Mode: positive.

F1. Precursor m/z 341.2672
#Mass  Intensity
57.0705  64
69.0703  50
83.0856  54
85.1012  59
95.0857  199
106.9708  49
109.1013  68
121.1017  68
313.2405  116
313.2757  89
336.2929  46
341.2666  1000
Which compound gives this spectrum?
[M+Na]+ of C18H38O4; a weak lead is Triethylene Glycol Monododecyl Ether, CCCCCCCCCCCCOCCOCCOCCO or something close to it. Another ion of the same compound would help confirm this. Estimated probability 0.60. Retention 6.0 min.
Peak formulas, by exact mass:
57.0705 = C4H9+
69.0703 = C5H9+
83.0856 = C6H11+
85.1012 = C6H13+
95.0857 = C7H11+
109.1013 = C8H13+
121.1017 = C9H13+
341.2666 = precursor

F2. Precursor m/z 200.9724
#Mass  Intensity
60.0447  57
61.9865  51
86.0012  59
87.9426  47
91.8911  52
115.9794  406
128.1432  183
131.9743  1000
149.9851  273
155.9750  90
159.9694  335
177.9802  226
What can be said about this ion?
Reads as inorganic or metal-containing ion. Estimated probability 0.80. Retention 10.2 min.

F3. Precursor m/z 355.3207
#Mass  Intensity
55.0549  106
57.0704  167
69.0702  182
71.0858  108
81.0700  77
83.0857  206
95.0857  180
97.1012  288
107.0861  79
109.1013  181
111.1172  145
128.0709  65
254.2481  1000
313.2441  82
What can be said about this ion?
Ion formula C22H43O3+; adduct and structure open. Estimated probability 0.93. Retention 5.6 min.
Peak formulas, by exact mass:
55.0549 = C4H7+
57.0704 = C4H9+
69.0702 = C5H9+
71.0858 = C5H11+
81.0700 = C6H9+
83.0857 = C6H11+
95.0857 = C7H11+
97.1012 = C7H13+
107.0861 = C8H11+
109.1013 = C8H13+
111.1172 = C8H15+

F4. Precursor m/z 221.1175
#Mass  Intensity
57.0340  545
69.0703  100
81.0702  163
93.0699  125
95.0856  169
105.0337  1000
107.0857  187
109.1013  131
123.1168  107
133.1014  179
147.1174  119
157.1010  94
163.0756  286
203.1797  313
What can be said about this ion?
Likely formula C13H16O3 ([M+H]+, ion C13H17O3+). Estimated probability 0.88. Retention 4.9 min.
Peak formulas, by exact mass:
57.0340 = C3H5O+
69.0703 = C5H9+
81.0702 = C6H9+
93.0699 = C7H9+
95.0856 = C7H11+
105.0337 = C7H5O+
107.0857 = C8H11+
109.1013 = C8H13+
123.1168 = C9H15+ loss of C4H2O3
133.1014 = C10H13+ loss of C3H4O3
147.1174 = C11H15+ loss of C2H2O3
157.1010 = C12H13+ loss of CH2O2 + H2O
163.0756 = C10H11O2+ loss of C3H6O

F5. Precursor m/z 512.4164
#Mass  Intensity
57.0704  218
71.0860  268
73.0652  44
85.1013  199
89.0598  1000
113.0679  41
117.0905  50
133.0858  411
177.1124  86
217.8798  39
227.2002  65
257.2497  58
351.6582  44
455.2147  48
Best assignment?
[M+NH4]+ of C26H54O8; a weak lead is Dodecylheptaglycol, CCCCCCCCCCCCOCCOCCOCCOCCOCCOCCOCCO or something close to it. Class: Organooxygen compounds. Estimated probability 0.51. Retention 5.2 min.
Chance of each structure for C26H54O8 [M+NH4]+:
Dodecylheptaglycol, CCCCCCCCCCCCOCCOCCOCCOCCOCCOCCOCCO: 0.51
other: 0.49
Peak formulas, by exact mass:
57.0704 = C4H9+
71.0860 = C5H11+
73.0652 = C4H9O+
85.1013 = C6H13+
89.0598 = C4H9O2+
117.0905 = C6H13O2+
133.0858 = C6H13O3+
177.1124 = C8H17O4+
227.2002 = C14H27O2+

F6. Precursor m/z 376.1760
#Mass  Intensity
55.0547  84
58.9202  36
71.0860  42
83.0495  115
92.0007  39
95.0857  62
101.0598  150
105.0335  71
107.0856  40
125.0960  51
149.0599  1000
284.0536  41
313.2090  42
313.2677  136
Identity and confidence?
Tentatively Triethylene glycol dibenzoate, O=C(OCCOCCOCCOC(=O)c1ccccc1)c1ccccc1 (C20H22O6, [M+NH4]+). Class: Benzene and substituted derivatives. Estimated probability 0.67. Retention 5.0 min.
Chance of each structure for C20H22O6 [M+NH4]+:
Triethylene glycol dibenzoate, O=C(OCCOCCOCCOC(=O)c1ccccc1)c1ccccc1: 0.67
other: 0.33
Peak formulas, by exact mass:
55.0547 = C4H7+
71.0860 = C5H11+
83.0495 = C5H7O+
95.0857 = C7H11+
101.0598 = C5H9O2+
105.0335 = C7H5O+
107.0856 = C8H11+
125.0960 = C8H13O+
149.0599 = C9H9O2+

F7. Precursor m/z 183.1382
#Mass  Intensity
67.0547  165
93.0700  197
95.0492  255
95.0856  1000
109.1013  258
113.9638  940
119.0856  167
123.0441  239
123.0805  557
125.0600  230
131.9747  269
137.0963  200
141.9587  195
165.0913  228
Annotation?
Likely formula C11H18O2 ([M+H]+, ion C11H19O2+). Estimated probability 0.74. Retention 6.4 min.
Peak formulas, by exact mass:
67.0547 = C5H7+
93.0700 = C7H9+ loss of C4H10O2
95.0492 = C6H7O+ loss of C5H12O
95.0856 = C7H11+ loss of C4H8O2
109.1013 = C8H13+ loss of C3H6O2
119.0856 = C9H11+ loss of C2H8O2
125.0600 = C7H9O2+ loss of C4H10
137.0963 = C9H13O+ loss of C2H6O

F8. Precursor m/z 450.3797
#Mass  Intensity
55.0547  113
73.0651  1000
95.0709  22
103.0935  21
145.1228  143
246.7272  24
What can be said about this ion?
Likely formula C24H48O6 ([M+NH4]+, ion C24H52NO6+). Estimated probability 0.83. Retention 5.6 min.
Chance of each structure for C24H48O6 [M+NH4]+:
1,6,11,16,21,26-hexaoxacyclotriacontane, C1CCOCCCCOCCCCOCCCCOCCCCOCCCCOC1: 0.48
other: 0.52
Peak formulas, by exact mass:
55.0547 = C4H7+
73.0651 = C4H9O+
145.1228 = C8H17O2+

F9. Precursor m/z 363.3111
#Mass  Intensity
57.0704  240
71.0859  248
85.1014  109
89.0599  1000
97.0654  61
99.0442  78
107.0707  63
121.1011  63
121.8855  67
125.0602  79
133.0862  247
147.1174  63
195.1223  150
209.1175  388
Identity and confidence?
Likely 3,6,9,12-Tetraoxatetracosan-1-ol, CCCCCCCCCCCCOCCOCCOCCOCCO or a close isomer (C20H42O5, [M+H]+). Class: Organooxygen compounds. Estimated probability 0.85. Retention 5.1 min.
Chance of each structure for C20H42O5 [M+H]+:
3,6,9,12-Tetraoxatetracosan-1-ol, CCCCCCCCCCCCOCCOCCOCCOCCO: 0.85
other: 0.15
Peak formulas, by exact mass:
57.0704 = C4H9+
71.0859 = C5H11+
85.1014 = C6H13+
97.0654 = C6H9O+
99.0442 = C5H7O2+
107.0707 = C4H11O3+
121.1011 = C9H13+
125.0602 = C7H9O2+
147.1174 = C11H15+
195.1223 = C8H19O5+

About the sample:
Organism: Homo sapiens
Instrument: Q Exactive
Material: skin swab
Title: Pharm vs Control Skin study
